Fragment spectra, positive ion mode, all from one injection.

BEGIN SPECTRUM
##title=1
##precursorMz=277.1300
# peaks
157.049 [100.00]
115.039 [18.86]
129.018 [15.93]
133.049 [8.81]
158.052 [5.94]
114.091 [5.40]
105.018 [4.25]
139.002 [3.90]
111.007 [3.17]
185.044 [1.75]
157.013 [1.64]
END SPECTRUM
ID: Fragments with one fitting formula: 115.039 C5H7O3+, 114.091 C6H12NO+. RT = 6.0 min

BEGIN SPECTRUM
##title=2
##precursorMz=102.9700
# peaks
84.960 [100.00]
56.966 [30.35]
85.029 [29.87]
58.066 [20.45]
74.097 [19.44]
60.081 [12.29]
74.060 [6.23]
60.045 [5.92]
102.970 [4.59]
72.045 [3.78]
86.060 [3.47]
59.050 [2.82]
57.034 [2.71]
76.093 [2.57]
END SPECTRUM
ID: Reads as inorganic or metal-containing ion. This scan alone may not settle the call. Confidence 0.78. RT = 6.1 min

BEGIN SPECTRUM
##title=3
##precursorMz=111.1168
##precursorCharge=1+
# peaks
69.070 [100.00] <C5H9+ (loss of C3H6)>
56.965 [31.81]
55.055 [19.87] <C4H7+ (loss of C4H8)>
93.070 [19.23]
79.018 [18.93]
83.050 [15.21]
88.005 [12.57]
88.024 [10.73]
83.086 [10.44] <C6H11+ (loss of C2H4)>
95.050 [5.48]
70.013 [5.45]
91.055 [5.44]
55.018 [5.22]
68.050 [4.32]
91.023 [4.07]
69.034 [3.76]
67.055 [3.60]
70.942 [3.03]
END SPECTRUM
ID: Ion formula probably C8H15+. This scan alone may not settle the call. Confidence 0.81. RT = 6.0 min

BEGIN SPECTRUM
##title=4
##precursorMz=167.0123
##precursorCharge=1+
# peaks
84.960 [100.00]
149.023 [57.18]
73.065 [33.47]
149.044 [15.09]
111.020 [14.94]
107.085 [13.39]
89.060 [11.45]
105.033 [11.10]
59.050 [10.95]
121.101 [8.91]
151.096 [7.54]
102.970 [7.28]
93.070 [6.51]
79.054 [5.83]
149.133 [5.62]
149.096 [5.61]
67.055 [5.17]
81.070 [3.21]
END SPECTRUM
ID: Fragments with one fitting formula: 59.050 C3H7O+. RT = 6.0 min

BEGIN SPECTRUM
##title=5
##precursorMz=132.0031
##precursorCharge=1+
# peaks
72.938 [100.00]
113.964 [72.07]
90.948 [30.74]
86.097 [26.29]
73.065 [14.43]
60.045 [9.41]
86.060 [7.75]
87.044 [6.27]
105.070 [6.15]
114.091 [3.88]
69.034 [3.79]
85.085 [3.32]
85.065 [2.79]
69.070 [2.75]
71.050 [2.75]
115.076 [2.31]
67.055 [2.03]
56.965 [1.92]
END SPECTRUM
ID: No confident match or formula. RT = 6.0 min

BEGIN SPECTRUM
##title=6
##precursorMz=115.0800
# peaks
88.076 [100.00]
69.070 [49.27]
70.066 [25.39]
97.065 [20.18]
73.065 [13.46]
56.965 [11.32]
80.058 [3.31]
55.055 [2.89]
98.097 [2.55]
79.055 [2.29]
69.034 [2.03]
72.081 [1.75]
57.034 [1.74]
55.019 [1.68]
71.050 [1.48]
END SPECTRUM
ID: Not annotated. RT = 6.0 min

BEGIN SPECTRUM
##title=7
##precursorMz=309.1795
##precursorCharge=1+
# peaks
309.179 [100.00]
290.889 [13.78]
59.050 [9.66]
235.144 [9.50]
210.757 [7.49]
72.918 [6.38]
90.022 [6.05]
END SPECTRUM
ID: Ion formula probably C16H25N2O4+. RT = 6.0 min

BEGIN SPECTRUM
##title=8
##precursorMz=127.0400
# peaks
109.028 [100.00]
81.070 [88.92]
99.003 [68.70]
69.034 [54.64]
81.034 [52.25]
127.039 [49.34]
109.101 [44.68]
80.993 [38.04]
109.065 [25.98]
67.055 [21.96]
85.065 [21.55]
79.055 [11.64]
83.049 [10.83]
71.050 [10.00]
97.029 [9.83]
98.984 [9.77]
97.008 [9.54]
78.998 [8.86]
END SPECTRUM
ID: Ion formula C6H7O3+; adduct and structure open. RT = 6.0 min

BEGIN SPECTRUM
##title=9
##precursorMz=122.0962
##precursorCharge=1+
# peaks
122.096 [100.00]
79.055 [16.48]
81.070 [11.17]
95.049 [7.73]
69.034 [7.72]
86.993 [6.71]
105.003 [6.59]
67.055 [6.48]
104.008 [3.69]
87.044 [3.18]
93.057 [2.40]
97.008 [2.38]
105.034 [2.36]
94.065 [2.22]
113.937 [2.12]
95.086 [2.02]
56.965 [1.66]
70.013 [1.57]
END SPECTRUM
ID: Ion formula C8H12N+; adduct and structure open. RT = 6.1 min

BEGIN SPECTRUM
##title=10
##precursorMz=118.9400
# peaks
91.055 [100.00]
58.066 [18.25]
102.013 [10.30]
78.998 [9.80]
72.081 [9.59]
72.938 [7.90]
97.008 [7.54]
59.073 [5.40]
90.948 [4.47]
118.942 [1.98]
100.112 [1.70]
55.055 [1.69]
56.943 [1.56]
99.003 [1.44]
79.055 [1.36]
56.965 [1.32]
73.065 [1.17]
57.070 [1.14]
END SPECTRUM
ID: No confident match or formula. RT = 6.1 min

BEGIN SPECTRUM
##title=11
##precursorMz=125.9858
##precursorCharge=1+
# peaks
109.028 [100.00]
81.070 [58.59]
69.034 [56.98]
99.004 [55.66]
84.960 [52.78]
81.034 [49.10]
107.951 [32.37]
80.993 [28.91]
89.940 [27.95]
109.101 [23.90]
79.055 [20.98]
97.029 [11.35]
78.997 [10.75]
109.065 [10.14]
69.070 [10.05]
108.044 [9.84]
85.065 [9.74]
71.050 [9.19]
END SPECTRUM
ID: No confident match or formula. RT = 6.0 min

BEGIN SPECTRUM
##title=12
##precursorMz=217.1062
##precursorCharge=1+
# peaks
69.070 [100.00] <C5H9+ (loss of C5H8O5)>
111.117 [61.18] <C8H15+ (loss of C2H2O5)>
155.070 [55.76] <C8H11O3+ (loss of C2H6O2)>
173.080 [52.73] <C8H13O4+ (loss of C2H4O)>
217.106 [49.02] <precursor>
111.044 [27.08] <C6H7O2+ (loss of C4H10O3)>
89.060 [15.67] <C4H9O2+ (loss of C6H8O3)>
83.050 [12.30] <C5H7O+ (loss of C5H10O4)>
83.086 [4.75] <C6H11+ (loss of C4H6O5)>
55.055 [4.65] <C4H7+ (loss of C6H10O5)>
73.065 [4.63] <C4H9O+ (loss of C6H8O4)>
57.071 [4.31] <C4H9+ (loss of C6H8O5)>
199.095 [4.30] <C10H15O4+ (loss of H2O)>
129.127 [3.47]
85.065 [3.17]
101.060 [3.03]
144.081 [2.99]
127.039 [2.96]
END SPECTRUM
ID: Ion C10H17O5+, likely [M+H]+ of C10H16O5; structure open. Confidence 0.88. RT = 6.1 min.
Structure candidates, most likely first: Lactone G (AA-DEG), O=C1CCCCC(=O)OCCOCCO1 as [M+H]+ (30%) | bis(2-hydroxyethyl) hexanedioate, O=C(CCCCC(=O)OCCO)OCCO as [M+H-H2O]+ (10%) | 6-[2-(2-hydroxyethoxy)ethoxy]-6-oxohexanoic acid, O=C(O)CCCCC(=O)OCCOCCO as [M+H-H2O]+ (3%) | none of these (57%)

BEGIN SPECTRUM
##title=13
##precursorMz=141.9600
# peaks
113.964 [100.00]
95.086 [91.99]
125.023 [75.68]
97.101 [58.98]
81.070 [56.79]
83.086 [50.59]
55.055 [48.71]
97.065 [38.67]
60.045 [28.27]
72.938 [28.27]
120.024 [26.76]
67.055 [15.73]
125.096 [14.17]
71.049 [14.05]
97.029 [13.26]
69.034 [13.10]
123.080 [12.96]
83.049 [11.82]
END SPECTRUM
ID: Unassigned. RT = 6.0 min

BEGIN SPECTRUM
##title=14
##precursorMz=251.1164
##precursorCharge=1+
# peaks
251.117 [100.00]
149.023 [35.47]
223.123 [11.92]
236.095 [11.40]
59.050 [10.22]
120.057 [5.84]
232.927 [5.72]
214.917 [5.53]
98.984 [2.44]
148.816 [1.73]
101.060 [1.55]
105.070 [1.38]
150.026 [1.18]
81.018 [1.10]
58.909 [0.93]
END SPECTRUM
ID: Neutral losses: CO to 223.123. Fragments with one fitting formula: 59.050 C3H7O+. RT = 6.0 min

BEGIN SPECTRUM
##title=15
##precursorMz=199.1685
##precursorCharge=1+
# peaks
69.070 [100.00] <C5H9+ (loss of C7H14O2)>
111.117 [50.44] <C8H15+ (loss of C4H8O2)>
74.097 [14.81]
69.034 [11.72] <C4H5O+ (loss of C8H18O)>
55.055 [7.63] <C4H7+ (loss of C8H16O2)>
83.086 [6.27] <C6H11+ (loss of C6H12O2)>
107.086 [4.17] <C8H11+ (loss of C4H12O2)>
81.070 [3.15]
100.076 [2.96]
147.065 [2.85]
114.972 [2.83]
135.945 [2.72]
112.120 [2.65]
93.070 [2.53]
123.117 [2.50]
106.992 [2.42]
95.086 [2.42]
121.101 [2.38]
END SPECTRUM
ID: Ion C12H23O2+, likely [M+H]+ of C12H22O2; structure open. Confidence 0.89. RT = 6.0 min

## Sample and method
Organisms in the study include: Bacteria, Fungi
MS platform: Q Exactive Plus
Study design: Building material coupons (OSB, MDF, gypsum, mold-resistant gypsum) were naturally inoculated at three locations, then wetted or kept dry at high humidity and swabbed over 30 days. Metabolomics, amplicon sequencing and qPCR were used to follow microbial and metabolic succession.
Material: building material coupon swab
Setting: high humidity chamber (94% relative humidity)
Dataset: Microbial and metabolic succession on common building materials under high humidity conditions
